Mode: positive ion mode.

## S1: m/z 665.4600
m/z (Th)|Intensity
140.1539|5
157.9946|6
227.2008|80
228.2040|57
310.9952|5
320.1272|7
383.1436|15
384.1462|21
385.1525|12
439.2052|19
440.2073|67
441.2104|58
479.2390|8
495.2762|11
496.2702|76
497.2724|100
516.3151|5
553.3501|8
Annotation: The ion is C42H64O4P+. What was isolated is the M+2 isotope of that ion. tR 23.0 min.

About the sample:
Source given for the study: environmental samples
Mass spectrometer: Q Exactive
Preparation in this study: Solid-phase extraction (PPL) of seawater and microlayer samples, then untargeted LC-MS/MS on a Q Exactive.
Setting: seaspray mesocosm
Extract: solid-phase extraction (PPL)
Material: total organic matter
Data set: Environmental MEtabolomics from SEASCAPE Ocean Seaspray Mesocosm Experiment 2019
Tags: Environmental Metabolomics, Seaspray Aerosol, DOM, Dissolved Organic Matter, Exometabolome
